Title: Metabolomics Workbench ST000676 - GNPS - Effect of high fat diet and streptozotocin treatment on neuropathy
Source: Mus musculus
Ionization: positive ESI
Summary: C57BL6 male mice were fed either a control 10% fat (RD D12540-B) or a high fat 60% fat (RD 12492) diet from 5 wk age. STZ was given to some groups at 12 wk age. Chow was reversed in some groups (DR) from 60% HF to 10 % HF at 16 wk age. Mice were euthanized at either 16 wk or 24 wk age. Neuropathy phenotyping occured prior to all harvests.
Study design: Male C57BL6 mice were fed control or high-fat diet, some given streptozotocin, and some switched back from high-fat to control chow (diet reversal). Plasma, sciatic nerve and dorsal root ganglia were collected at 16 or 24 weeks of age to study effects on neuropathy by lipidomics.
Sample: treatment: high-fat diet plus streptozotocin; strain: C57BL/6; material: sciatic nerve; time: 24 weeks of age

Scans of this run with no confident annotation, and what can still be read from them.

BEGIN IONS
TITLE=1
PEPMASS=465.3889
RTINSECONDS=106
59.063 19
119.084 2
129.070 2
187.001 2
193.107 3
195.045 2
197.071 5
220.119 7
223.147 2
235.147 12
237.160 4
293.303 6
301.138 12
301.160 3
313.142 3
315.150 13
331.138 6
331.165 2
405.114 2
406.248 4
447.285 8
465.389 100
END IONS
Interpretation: Ion formula probably C24H53N2O6+. This ion alone may not settle the call.

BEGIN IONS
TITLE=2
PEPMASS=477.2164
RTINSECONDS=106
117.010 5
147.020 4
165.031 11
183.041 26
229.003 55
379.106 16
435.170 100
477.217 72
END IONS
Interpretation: Ion formula probably C22H39O7P2+. Class: Benzene and substituted derivatives.
Peak formulas, by exact mass: m/z 477.217 precursor; m/z 435.170 C19H33O7P2+ (loss of C3H6); m/z 379.106 C15H25O7P2+ (loss of C7H14); m/z 229.003 C5H11O6P2+; m/z 165.031 C5H10O4P+; m/z 147.020 C5H8O3P+

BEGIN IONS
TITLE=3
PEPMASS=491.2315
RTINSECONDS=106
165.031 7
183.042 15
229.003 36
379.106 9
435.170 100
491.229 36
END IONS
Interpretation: Ion formula probably C23H41O7P2+. Class: Benzene and substituted derivatives.
Peak formulas, by exact mass: m/z 491.229 precursor; m/z 435.170 C19H33O7P2+ (loss of C4H8); m/z 379.106 C15H25O7P2+; m/z 229.003 C5H11O6P2+; m/z 165.031 C5H10O4P+

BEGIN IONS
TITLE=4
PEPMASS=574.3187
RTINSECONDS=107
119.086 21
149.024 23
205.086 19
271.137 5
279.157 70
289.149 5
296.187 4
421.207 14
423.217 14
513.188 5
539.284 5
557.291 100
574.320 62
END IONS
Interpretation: Losses from the precursor: NH3 to 557.291. Low-mass fragments fit 119.086 C9H11+.

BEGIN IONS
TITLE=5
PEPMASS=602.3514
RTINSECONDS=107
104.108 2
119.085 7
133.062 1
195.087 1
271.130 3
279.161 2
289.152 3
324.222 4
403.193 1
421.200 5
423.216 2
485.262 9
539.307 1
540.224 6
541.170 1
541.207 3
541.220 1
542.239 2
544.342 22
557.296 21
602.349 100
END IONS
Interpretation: Losses from the precursor: C2H7N to 557.296. Low-mass fragments fit 119.085 C9H11+.

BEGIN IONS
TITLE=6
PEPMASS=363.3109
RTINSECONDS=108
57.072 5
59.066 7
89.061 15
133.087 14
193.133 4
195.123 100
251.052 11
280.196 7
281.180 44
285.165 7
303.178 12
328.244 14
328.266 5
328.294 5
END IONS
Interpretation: [M+H]+ of C20H42O5; a weak lead is 3,6,9,12-Tetraoxatetracosan-1-ol, CCCCCCCCCCCCOCCOCCOCCOCCO or something close to it. This scan alone may not settle the call.
Candidates for C20H42O5 [M+H]+, with the chance of each: 3,6,9,12-Tetraoxatetracosan-1-ol, CCCCCCCCCCCCOCCOCCOCCOCCO (0.40); 2-[2-[2-[2-(4-methylundecoxy)ethoxy]ethoxy]ethoxy]ethanol, CCCCCCCC(C)CCCOCCOCCOCCOCCO (0.04); 2-[2-[2-[2-(3-methylundecoxy)ethoxy]ethoxy]ethoxy]ethanol, CCCCCCCCC(C)CCOCCOCCOCCOCCO (0.04); 2-[2-[2-[2-(2-methylundecoxy)ethoxy]ethoxy]ethoxy]ethanol, CCCCCCCCCC(C)COCCOCCOCCOCCO (0.04); 2-[2-[2-(2-dodecan-2-yloxyethoxy)ethoxy]ethoxy]ethanol, CCCCCCCCCCC(C)OCCOCCOCCOCCO (0.04); other (0.44)
Peak formulas, by exact mass: m/z 195.123 C8H19O5+

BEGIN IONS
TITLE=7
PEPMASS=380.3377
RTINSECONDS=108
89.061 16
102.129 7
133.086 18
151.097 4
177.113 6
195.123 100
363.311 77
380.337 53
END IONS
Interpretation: [M+NH4]+ of C20H42O5; probably 3,6,9,12-Tetraoxatetracosan-1-ol, CCCCCCCCCCCCOCCOCCOCCOCCO or a near isomer. Class: Organooxygen compounds.
Candidates for C20H42O5 [M+NH4]+, with the chance of each: 3,6,9,12-Tetraoxatetracosan-1-ol, CCCCCCCCCCCCOCCOCCOCCOCCO (0.79); 2-[2-[2-[2-(3-methylundecoxy)ethoxy]ethoxy]ethoxy]ethanol, CCCCCCCCC(C)CCOCCOCCOCCOCCO (0.04); other (0.17)
Peak formulas, by exact mass: m/z 380.337 precursor; m/z 363.311 C20H43O5+ (loss of NH3); m/z 195.123 C8H19O5+; m/z 151.097 C6H15O4+

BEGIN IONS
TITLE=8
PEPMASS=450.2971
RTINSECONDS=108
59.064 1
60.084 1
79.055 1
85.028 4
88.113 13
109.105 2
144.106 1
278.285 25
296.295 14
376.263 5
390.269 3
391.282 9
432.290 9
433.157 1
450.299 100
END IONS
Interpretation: Ion formula probably C22H45NO6P+.
Peak formulas, by exact mass: m/z 450.299 precursor; m/z 376.263 C19H39NO4P+ (loss of C3H6O2); m/z 296.295 C19H38NO+; m/z 278.285 C19H36N+; m/z 88.113 C5H14N+; m/z 85.028 C4H5O2+; m/z 79.055 C6H7+

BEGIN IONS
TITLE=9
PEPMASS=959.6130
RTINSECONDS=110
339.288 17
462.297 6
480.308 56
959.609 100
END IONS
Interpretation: Ion formula probably C46H93N2O14P2+. Class: Glycerophospholipids.
Peak formulas, by exact mass: m/z 959.609 precursor; m/z 462.297 C23H45NO6P+; m/z 339.288 C21H39O3+

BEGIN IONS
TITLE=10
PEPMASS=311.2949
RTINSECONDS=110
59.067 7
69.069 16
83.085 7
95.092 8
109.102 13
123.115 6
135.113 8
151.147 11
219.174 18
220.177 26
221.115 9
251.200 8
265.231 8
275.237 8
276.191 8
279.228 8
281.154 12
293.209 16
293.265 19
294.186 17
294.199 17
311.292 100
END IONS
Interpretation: Low-mass fragments fit 109.102 C8H13+, 83.085 C6H11+.

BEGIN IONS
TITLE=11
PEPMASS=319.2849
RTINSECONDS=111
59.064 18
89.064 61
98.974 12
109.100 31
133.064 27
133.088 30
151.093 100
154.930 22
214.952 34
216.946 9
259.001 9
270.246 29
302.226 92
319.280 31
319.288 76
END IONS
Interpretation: C18H39O4+; most likely C18H38O4 as [M+H]+. No structure assigned.

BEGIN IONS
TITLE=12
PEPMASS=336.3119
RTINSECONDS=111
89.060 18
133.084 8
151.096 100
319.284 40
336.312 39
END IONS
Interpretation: [M+NH4]+ of C18H38O4; probably Triethylene Glycol Monododecyl Ether, CCCCCCCCCCCCOCCOCCOCCO or a near isomer. Class: Organooxygen compounds.
Candidates for C18H38O4 [M+NH4]+, with the chance of each: Triethylene Glycol Monododecyl Ether, CCCCCCCCCCCCOCCOCCOCCO (0.80); 2-[2-[2-(10-methylundecoxy)ethoxy]ethoxy]ethanol, CC(C)CCCCCCCCCOCCOCCOCCO (0.03); other (0.17)
Peak formulas, by exact mass: m/z 336.312 precursor; m/z 319.284 C18H39O4+ (loss of NH3); m/z 151.096 C6H15O4+

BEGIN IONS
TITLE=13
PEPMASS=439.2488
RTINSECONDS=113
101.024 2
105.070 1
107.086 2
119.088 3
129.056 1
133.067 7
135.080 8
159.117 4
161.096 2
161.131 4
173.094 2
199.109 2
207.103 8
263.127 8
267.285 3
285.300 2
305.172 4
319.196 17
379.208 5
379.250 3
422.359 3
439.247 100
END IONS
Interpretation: Low-mass fragments fit 159.117 C12H15+, 107.086 C8H11+, 105.070 C8H9+, 101.024 C4H5O3+.

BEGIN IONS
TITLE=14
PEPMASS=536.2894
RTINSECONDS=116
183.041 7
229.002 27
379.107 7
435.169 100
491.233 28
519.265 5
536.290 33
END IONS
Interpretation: Losses from the precursor: C2H7N to 491.233. Candidate ion formulas, none certain: C25H48NO7P2+ 0.62. Under C25H48NO7P2+: peaks explained: 519.265 C25H45O7P2+, 491.233 C23H41O7P2+, 435.169 C19H33O7P2+, 379.107 C15H25O7P2+, 229.002 C5H11O6P2+.

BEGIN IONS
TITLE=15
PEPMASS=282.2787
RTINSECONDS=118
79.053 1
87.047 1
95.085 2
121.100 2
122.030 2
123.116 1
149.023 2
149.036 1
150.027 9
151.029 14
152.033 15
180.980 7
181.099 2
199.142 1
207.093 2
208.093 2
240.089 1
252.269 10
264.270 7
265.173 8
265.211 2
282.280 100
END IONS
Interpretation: Ion formula probably C18H36NO+.

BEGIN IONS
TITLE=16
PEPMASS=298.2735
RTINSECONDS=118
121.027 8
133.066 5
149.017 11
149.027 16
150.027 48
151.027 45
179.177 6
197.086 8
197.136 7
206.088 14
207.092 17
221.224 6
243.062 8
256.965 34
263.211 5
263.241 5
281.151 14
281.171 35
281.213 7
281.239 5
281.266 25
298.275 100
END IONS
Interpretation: Ion formula probably C18H36NO2+. This scan alone may not settle the call. Some main peaks are unassigned, so the spectrum may be mixed.

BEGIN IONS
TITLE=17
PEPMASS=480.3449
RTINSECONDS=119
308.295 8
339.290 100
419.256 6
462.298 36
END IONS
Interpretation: Ion formula probably C24H51NO6P+.
Peak formulas, by exact mass: m/z 339.290 C21H39O3+; m/z 308.295 C20H38NO+

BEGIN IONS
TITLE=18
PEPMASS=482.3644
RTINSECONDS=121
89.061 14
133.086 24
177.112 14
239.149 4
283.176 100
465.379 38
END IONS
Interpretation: Ion formula probably C24H53NO6P+.

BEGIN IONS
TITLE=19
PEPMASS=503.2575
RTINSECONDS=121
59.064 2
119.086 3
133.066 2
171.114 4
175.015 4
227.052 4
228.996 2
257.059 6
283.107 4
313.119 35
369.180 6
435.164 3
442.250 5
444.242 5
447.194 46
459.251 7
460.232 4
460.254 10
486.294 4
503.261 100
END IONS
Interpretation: Losses from the precursor: HNCO to 460.254, C4H8 to 447.194. Low-mass fragments fit 119.086 C9H11+.

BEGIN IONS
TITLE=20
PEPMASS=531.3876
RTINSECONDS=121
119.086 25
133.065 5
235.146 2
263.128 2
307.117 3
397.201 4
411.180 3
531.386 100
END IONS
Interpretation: C27H56NaO8+; most likely C27H56O8 as [M+Na]+. No structure assigned. Class: Organooxygen compounds. This ion alone may not settle the call.
Peak formulas, by exact mass: m/z 531.386 precursor; m/z 133.065 C9H9O+; m/z 119.086 C9H11+

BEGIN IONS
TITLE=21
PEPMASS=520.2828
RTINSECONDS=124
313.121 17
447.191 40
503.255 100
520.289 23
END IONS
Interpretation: Losses from the precursor: NH3 to 503.255. Candidate ion formulas, none certain: C30H38N3O5+ 0.17.

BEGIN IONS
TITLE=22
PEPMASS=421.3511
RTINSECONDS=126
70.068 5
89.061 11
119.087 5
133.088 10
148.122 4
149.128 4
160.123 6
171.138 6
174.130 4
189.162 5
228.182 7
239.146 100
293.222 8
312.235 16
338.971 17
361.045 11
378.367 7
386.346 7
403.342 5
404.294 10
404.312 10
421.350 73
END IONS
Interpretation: Ion formula probably C23H49O6+. This scan alone may not settle the call.
